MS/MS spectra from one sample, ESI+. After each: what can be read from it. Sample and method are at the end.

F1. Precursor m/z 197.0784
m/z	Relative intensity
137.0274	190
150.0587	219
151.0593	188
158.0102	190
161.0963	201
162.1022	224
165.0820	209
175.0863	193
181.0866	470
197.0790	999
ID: Formula: undetermined. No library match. Observed at 0.8 min.

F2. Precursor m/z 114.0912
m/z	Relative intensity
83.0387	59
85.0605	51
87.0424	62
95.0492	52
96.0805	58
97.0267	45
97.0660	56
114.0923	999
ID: Likely formula C6H11NO ([M+H]+, ion C6H12NO+). Observed at 0.8 min.

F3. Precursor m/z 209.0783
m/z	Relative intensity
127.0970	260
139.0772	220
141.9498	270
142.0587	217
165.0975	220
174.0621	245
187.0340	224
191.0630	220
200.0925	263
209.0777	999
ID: Best ion formula, uncertain: C9H14NaO4+. The call may need more than this one scan. Much of the strong signal is not assigned to this ion. Observed at 0.8 min.

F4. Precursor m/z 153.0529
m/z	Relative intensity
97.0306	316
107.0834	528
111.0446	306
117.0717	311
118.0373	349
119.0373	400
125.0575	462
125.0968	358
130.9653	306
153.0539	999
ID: Mass differences fit CO to 125.0575. Fragments with one fitting formula: 111.0446 C6H7O2+. Formula: undetermined. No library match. Observed at 0.8 min.

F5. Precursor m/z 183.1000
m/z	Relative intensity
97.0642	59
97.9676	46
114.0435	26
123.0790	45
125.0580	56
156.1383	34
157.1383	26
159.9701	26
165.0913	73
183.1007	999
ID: Mass differences fit C2H4O2 to 123.0790. Formula: undetermined. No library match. Observed at 0.8 min.

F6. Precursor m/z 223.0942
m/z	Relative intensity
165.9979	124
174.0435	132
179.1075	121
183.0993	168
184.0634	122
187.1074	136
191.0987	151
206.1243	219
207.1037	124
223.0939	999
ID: Best ion formula, uncertain: C10H16NaO4+. This scan alone may not settle the call. Much of the strong signal is not assigned to this ion. Observed at 0.8 min.

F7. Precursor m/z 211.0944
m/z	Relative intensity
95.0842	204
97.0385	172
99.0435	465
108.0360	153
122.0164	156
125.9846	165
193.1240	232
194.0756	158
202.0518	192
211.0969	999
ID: Formula: undetermined. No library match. Observed at 0.9 min.

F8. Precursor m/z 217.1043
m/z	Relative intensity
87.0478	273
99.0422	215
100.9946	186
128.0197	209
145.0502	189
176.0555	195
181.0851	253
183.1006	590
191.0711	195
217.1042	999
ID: Formula: undetermined. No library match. Observed at 0.9 min.

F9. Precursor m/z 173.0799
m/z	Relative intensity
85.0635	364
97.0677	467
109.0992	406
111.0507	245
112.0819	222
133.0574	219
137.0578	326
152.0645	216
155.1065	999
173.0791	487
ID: Best ion formula, uncertain: C8H13O4+. This scan alone may not settle the call. Much of the strong signal is not assigned to this ion. Observed at 0.9 min.

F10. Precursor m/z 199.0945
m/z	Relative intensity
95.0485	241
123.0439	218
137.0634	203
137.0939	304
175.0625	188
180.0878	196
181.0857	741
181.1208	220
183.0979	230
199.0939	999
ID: Composition C8H16NaO4+; not identified further. This ion alone may not settle the call. Observed at 0.9 min.

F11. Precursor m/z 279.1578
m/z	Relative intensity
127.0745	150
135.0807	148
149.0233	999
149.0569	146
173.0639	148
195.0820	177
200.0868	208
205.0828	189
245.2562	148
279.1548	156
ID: Best ion formula, uncertain: C16H23O4+. This scan alone may not settle the call. Much of the strong signal is not assigned to this ion. Observed at 1.0 min.

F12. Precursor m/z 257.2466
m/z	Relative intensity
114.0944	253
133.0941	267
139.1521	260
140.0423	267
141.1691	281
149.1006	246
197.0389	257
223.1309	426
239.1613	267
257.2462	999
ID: Best ion formula, uncertain: C16H33O2+. This scan alone may not settle the call. Much of the strong signal is not assigned to this ion. Observed at 1.0 min.

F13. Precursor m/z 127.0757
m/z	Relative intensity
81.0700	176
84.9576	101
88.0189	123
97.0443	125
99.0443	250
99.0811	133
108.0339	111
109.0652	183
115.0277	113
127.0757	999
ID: Likely formula C7H10O2 ([M+H]+, ion C7H11O2+). Observed at 1.0 min.

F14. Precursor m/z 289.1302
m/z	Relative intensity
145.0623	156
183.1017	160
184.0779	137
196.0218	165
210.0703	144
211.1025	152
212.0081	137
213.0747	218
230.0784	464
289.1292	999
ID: Best ion formula, uncertain: C14H17N4O3+. This scan alone may not settle the call. Observed at 1.1 min.

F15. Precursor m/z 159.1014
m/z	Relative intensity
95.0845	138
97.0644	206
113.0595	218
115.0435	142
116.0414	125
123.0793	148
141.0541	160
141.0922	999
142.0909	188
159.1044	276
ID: Composition C8H15O3+; not identified further. Observed at 1.1 min.

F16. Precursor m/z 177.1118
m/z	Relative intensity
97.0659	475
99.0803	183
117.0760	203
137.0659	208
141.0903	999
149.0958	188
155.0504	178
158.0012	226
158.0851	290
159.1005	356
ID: Composition C8H17O4+; not identified further. Much of the strong signal is not assigned to this ion. Observed at 1.1 min.

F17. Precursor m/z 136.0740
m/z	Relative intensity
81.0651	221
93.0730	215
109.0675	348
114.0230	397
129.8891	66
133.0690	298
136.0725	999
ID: Best ion formula, uncertain: C6H11NNaO+. This scan alone may not settle the call. Observed at 1.1 min.

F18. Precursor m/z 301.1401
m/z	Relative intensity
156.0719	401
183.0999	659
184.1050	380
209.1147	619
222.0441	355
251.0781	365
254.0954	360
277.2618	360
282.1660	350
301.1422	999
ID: Best ion formula, uncertain: C16H22NaO4+. This scan alone may not settle the call. Much of the strong signal is not assigned to this ion. Observed at 1.2 min.

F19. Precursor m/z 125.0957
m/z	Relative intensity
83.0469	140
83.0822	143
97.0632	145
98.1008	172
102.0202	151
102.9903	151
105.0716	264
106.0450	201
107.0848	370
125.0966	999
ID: Best ion formula, uncertain: C8H13O+. Observed at 1.2 min.

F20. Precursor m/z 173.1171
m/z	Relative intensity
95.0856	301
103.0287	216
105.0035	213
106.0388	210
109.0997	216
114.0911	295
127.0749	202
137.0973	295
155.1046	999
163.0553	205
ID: Composition C9H17O3+; not identified further. Much of the strong signal is not assigned to this ion. Observed at 1.2 min.

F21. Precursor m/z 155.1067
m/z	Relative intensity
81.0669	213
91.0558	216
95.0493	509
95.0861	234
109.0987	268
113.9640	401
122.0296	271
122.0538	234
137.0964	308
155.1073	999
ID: Composition C9H15O2+; not identified further. Much of the strong signal is not assigned to this ion. Observed at 1.2 min.

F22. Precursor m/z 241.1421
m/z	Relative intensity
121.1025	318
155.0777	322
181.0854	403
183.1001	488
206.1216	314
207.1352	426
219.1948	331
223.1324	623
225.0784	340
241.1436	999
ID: Best ion formula, uncertain: C13H21O4+. The call may need more than this one scan. Much of the strong signal is not assigned to this ion. Observed at 1.3 min.

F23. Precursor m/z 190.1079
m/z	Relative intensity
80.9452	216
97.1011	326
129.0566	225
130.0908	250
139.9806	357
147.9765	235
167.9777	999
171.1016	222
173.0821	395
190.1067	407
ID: Best ion formula, uncertain: C8H16NO4+. Much of the strong signal is not assigned to this ion. Observed at 1.3 min.

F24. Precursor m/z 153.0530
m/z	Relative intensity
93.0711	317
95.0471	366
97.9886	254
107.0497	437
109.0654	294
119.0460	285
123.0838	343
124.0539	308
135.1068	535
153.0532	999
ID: Best ion formula, uncertain: C6H10NaO3+. This scan alone may not settle the call. Much of the strong signal is not assigned to this ion. Observed at 1.3 min.

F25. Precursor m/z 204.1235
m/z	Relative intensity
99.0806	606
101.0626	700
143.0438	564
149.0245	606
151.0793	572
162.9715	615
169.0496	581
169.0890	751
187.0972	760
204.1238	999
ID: Best ion formula, uncertain: C9H18NO4+. Much of the strong signal is not assigned to this ion. Observed at 1.3 min.

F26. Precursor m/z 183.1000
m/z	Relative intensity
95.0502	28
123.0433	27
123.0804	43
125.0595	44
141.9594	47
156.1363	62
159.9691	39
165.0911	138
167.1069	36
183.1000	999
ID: Best ion formula, uncertain: C6H11N6O+. Observed at 1.4 min.

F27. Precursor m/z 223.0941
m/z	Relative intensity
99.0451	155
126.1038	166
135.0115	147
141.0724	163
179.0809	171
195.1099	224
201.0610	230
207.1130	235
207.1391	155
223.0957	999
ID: Best ion formula, uncertain: C10H16NaO4+. This scan alone may not settle the call. Much of the strong signal is not assigned to this ion. Observed at 1.4 min.

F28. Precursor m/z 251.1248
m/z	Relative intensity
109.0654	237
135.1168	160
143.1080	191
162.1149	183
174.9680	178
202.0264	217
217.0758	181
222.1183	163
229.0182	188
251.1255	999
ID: Best ion formula, uncertain: C12H20NaO4+. This scan alone may not settle the call. Much of the strong signal is not assigned to this ion. Observed at 1.5 min.

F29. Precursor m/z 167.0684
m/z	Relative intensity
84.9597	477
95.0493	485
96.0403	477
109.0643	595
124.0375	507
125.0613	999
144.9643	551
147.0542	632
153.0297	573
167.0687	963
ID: Formula: undetermined. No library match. Observed at 1.5 min.

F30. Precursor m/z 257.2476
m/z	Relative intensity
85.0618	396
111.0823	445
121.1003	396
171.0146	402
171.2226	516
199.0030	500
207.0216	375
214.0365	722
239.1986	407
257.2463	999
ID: Best ion formula, uncertain: C16H33O2+. Much of the strong signal is not assigned to this ion. Observed at 1.5 min.

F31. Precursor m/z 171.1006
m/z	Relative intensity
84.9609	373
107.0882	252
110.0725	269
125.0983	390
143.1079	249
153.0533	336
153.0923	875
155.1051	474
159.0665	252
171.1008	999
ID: Composition C9H15O3+; not identified further. This scan alone may not settle the call. Observed at 1.5 min.

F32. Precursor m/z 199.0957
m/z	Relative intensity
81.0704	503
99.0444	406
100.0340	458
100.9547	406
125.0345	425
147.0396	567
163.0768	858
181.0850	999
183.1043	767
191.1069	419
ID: Mass differences fit H2O to 181.0850. Fragments with one fitting formula: 125.0345 C5H5N2O2+, 99.0444 C5H7O2+, 81.0704 C6H9+. Formula: undetermined. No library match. Observed at 1.5 min.

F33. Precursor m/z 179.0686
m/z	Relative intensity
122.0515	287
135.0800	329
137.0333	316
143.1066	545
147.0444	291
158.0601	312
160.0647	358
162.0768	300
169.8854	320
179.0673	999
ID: Best ion formula, uncertain: C8H12NaO3+. This ion alone may not settle the call. Much of the strong signal is not assigned to this ion. Observed at 1.5 min.

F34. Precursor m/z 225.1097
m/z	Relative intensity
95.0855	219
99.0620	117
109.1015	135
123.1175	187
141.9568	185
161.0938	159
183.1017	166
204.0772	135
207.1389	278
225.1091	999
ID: Best ion formula, uncertain: C10H18NaO4+. The call may need more than this one scan. Observed at 1.5 min.

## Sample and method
Listed for the study as a whole: Homo sapiens, environmental samples
Mass spectrometer: maXis
Preparation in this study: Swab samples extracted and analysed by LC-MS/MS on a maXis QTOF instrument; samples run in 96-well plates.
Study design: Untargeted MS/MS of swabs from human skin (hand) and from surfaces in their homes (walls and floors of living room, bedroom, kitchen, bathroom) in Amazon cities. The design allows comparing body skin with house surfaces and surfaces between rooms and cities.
This injection: material: house wall surface
Title: Amazon skin and environmental samples
